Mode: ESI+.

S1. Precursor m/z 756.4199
10-40% at m/z 130.0645 [C9H8N+] / 133.0852 / 173.1283 [C8H17N2O2+] / 187.0869 [C11H11N2O+] / 201.1236 [C9H17N2O3+] / 257.1493 / 270.1234 / 284.1379 [C16H18N3O2+] / 288.1344 / 298.2125 / 313.1373 / 314.2073 / 369.1918 / 370.2336 / 387.2021 / 395.1709 / 414.1850 / 445.3011 / 494.2393 / 512.2500 [C26H34N5O6+] / 631.3793 / 643.3449 / 738.4150 [C38H56N7O8+ loss of H2O] / 756.4267 [C38H58N7O9+ (precursor)].
40-100% at m/z 159.0917 [C10H11N2+] / 245.1857 / 312.1342 / 413.1819.
Call: Tentatively CCC(C)C1NC(=O)C(C(C)C)NC(=O)C(C(C)O)NC(=O)C(Cc2c[nH]c3ccccc23)NC(=O)C(NC(C)=O)C(C)OC(=O)C(CC(C)C)NC1=O or a related isomer (C38H57N7O9, [M+H]+). Class: Peptidomimetics. tR 8.2 min.
Structure candidates for C38H57N7O9 [M+H]+, most likely first: CCC(C)C1NC(=O)C(C(C)C)NC(=O)C(C(C)O)NC(=O)C(Cc2c[nH]c3ccccc23)NC(=O)C(NC(C)=O)C(C)OC(=O)C(CC(C)C)NC1=O (38%); other (62%)

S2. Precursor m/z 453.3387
0-10% at m/z 102.0672 / 124.0798 / 129.1011 / 130.0660 [C9H8N+] / 133.0852 / 186.1686 / 197.1351 / 227.1761 / 235.1820 / 241.1949 [C18H25+] / 341.2646 / 342.1029.
10-40% at m/z 100.1109 [C6H14N+] / 114.0904 [C6H12NO+] / 142.0857 [C7H12NO2+] / 185.1648 [C10H21N2O+] / 199.1799 [C11H23N2O+] / 211.1539 / 213.1598 [C11H21N2O2+] / 327.2473.
40-100% at m/z 196.1326 [C11H18NO2+] / 210.1486 [C12H20NO2+] / 326.2442 / 340.2605 / 453.3432 [C24H45N4O4+ (precursor)].
Call: Best ion formula, uncertain: C24H45N4O4+. tR 8.2 min.

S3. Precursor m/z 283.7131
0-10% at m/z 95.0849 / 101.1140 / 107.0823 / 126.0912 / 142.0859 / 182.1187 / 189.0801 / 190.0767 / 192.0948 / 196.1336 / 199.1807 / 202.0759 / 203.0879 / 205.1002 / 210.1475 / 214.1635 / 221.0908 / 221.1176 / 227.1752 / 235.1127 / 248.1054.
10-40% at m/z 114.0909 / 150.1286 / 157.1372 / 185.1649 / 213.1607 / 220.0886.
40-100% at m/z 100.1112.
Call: Unassigned. tR 8.2 min.

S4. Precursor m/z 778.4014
0-10% at m/z 99.0794 [C6H11O+] / 113.0580 / 146.0928 / 155.0979 / 166.0907 / 178.1097 / 188.1024 / 196.1329 [C11H18NO2+] / 213.1592 / 214.1632 / 283.7162 / 327.2482 / 425.3105 / 426.3103 / 539.3971 / 552.2477 / 621.3041 / 666.3297 / 734.3838.
10-40% at m/z 102.0666 [C3H8N3O+] / 117.0905 [C6H13O2+] / 124.0799 / 144.0763 / 177.1121 / 326.2426 / 665.3251.
40-100% at m/z 133.0850 / 778.4072 [C38H57N7NaO9+ (precursor)].
Call: Best ion formula, uncertain: C38H57N7NaO9+. This ion alone may not settle the call. tR 8.2 min.

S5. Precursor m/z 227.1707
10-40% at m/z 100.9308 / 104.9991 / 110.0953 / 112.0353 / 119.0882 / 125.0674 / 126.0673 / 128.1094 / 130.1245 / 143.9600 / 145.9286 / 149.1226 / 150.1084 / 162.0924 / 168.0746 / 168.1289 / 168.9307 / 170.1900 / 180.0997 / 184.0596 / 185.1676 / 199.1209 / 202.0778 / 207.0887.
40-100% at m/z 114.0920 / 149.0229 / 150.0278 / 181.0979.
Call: The ion at 114.0920 would be the monomer if this is a proton-bound dimer. Losses from the precursor: C6H6 to 149.1226. tR 8.2 min.

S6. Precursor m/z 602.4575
0-10% at m/z 101.1144 / 111.0720 / 115.0737 [C6H11O2+] / 117.0899 [C6H13O2+] / 128.1061 [C7H14NO+] / 134.0890 / 142.0857 [C7H12NO2+] / 156.1006 [C8H14NO2+] / 166.0892 / 168.1069 / 188.1028 [C7H14N3O3+] / 190.1194 / 221.1373 / 482.3781.
10-40% at m/z 144.0767 [C5H10N3O2+] / 146.0928 / 155.0984 / 177.1119 / 199.1803 [C11H23N2O+] / 224.1646 [C13H22NO2+] / 227.1753 [C12H23N2O2+] / 355.2783 / 481.3744.
40-100% at m/z 100.1108 [C6H14N+] / 102.0664 [C3H8N3O+] / 124.0798 / 133.0851 / 354.2749.
Call: Likely formula C34H59N5O4 ([M+H]+, ion C34H60N5O4+). Class: Carboxylic acids and derivatives. tR 8.3 min.
Structure candidates for C34H59N5O4 [M+H]+, most likely first: CC(C)CC(N)C(=O)NC(CC(C)C)C(=O)N(C)C(CC(C)C)C(=O)N(C)C(CC(C)C)C(=O)NCCc1ccccc1 (15%); other (85%)

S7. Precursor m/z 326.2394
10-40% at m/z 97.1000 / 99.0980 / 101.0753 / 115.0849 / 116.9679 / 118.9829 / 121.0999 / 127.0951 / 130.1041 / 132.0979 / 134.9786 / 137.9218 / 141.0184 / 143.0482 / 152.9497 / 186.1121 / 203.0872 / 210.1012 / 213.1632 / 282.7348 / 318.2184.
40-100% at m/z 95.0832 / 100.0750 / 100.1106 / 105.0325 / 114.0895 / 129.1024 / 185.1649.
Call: Low-mass fragments fit 115.0849 C5H11N2O+, 100.1106 C6H14N+, 97.1000 C7H13+. tR 8.3 min.

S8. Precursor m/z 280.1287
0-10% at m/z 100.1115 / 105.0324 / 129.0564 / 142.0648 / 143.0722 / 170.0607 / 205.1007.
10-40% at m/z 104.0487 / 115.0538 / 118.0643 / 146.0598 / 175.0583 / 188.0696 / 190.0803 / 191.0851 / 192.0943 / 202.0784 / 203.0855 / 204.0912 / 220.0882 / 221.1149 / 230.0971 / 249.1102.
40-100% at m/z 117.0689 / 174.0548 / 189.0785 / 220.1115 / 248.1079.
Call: Low-mass fragments fit 100.1115 C6H14N+. Candidate ion formulas, none certain: C18H18NO2+ (85% of fragment height). tR 8.3 min.

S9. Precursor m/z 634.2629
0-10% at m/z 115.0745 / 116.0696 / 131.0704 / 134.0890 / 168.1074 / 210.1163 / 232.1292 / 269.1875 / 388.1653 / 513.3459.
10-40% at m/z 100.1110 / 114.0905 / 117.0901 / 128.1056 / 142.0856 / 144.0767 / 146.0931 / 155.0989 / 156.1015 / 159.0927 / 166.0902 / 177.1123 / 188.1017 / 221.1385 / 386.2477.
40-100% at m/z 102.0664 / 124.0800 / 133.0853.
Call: Low-mass fragments fit 116.0696 C5H10NO2+, 100.1110 C6H14N+. tR 8.3 min.

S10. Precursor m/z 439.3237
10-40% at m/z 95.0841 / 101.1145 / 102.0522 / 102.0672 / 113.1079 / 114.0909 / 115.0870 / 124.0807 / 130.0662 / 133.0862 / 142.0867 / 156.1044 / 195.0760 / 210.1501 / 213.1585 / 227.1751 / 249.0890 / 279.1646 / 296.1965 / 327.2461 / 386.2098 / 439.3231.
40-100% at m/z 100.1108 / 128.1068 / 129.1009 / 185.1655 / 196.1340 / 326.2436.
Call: Low-mass fragments fit 115.0870 C5H11N2O+, 113.1079 C6H13N2+, 100.1108 C6H14N+. tR 8.3 min.

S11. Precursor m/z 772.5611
0-10% at m/z 102.0666 [C3H8N3O+] / 114.0906 [C6H12NO+] / 124.0797 / 144.0773 / 146.0933 / 171.1496 [C9H19N2O+] / 177.1124 / 227.1759 / 539.3998 / 651.4803.
10-40% at m/z 133.0855 / 142.0858 [C7H12NO2+] / 196.1334 [C11H18NO2+] / 199.1438 [C10H19N2O2+] / 313.2321 / 426.3155 / 538.3958.
40-100% at m/z 312.2284 / 425.3123.
Call: Best ion formula, uncertain: C42H74N7O6+. tR 8.4 min.

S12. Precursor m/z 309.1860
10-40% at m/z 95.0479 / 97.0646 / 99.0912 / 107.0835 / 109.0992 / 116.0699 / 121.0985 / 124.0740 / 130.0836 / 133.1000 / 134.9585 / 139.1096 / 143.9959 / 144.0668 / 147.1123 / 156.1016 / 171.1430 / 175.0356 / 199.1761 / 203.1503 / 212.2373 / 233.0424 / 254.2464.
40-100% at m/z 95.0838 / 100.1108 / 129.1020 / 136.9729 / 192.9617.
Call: Low-mass fragments fit 116.0699 C5H10NO2+, 100.1108 C6H14N+, 99.0912 C5H11N2+. tR 8.4 min.

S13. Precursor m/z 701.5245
0-10% at m/z 101.1141 / 185.1646 [C10H21N2O+] / 199.1804 [C11H23N2O+] / 224.1643 [C13H22NO2+] / 355.2785 / 453.3435 / 581.4464.
10-40% at m/z 210.1486 [C12H20NO2+] / 213.1597 [C11H21N2O2+] / 227.1753 [C12H23N2O2+] / 341.2626 / 354.2750 / 468.3620 / 580.4426.
40-100% at m/z 100.1108 [C6H14N+] / 340.2593 / 467.3589.
Call: Likely Rhabdopeptide 700.5, CNC(C(=O)N(C)C(CC(C)C)C(=O)N(C)C(C(=O)N(C)C(C(=O)N(C)C(C(=O)NCCc1ccccc1)C(C)C)C(C)C)C(C)C)C(C)C or a close isomer (C39H68N6O5, [M+H]+). Class: Carboxylic acids and derivatives. tR 8.4 min.

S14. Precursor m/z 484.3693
0-10% at m/z 95.0844 [C7H11+] / 97.0985 / 101.1078 [C5H13N2+] / 102.0894 [C5H12NO+] / 111.0742 / 114.0918 [C6H12NO+] / 122.0266 / 123.1144 / 128.1055 [C7H14NO+] / 134.0265 / 148.1146 / 156.1020 [C8H14NO2+] / 177.1114 / 260.1975 / 292.2607 / 293.2682 / 311.2785 / 338.2681 [C20H36NO3+ loss of C6H14N2O2].
10-40% at m/z 100.1115 [C6H14N+] / 102.0663 [C3H8N3O+] / 124.0800 / 129.1012 / 133.0868 / 146.0930 / 310.2745 [C19H36NO2+ loss of C7H14N2O3].
40-100% at m/z 130.0860 [C6H12NO2+] / 147.1127 [C6H15N2O2+] / 484.3746 [C26H50N3O5+ (precursor)].
Call: Likely formula C26H49N3O5 ([M+H]+, ion C26H50N3O5+). tR 8.5 min.

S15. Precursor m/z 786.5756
0-10% at m/z 142.0857 / 185.1647 [C10H21N2O+] / 553.4147 / 665.4946.
10-40% at m/z 196.1332 [C11H18NO2+] / 213.1597 [C11H21N2O2+] / 327.2469 / 440.3306 / 552.4113.
40-100% at m/z 326.2436 / 439.3274.
Call: Tentatively CNC(C(=O)NC(C(=O)N(C)C(C(=O)N(C)C(C(=O)N(C)C(C(=O)N(C)C(C(=O)NCCc1ccccc1)C(C)C)C(C)C)C(C)C)C(C)C)C(C)C)C(C)C or a related isomer (C43H75N7O6, [M+H]+). Class: Carboxylic acids and derivatives. tR 8.5 min.
Structure candidates for C43H75N7O6 [M+H]+, most likely first: CNC(C(=O)NC(C(=O)N(C)C(C(=O)N(C)C(C(=O)N(C)C(C(=O)N(C)C(C(=O)NCCc1ccccc1)C(C)C)C(C)C)C(C)C)C(C)C)C(C)C)C(C)C (33%); CC(C)C(N)C(=O)N(C)C(C(=O)N(C)C(C(=O)N(C)C(C(=O)N(C)C(C(=O)N(C)C(C(=O)NCCc1ccccc1)C(C)C)C(C)C)C(C)C)C(C)C)C(C)C (in silico) (4%); other (63%)

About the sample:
Source: Photorhabdus or Xenorhabdus
Instrument: impact
Preparation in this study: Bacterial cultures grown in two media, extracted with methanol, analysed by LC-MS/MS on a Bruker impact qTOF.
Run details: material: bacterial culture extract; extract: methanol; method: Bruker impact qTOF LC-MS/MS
Study: PhotoXeno Thai screen
Repository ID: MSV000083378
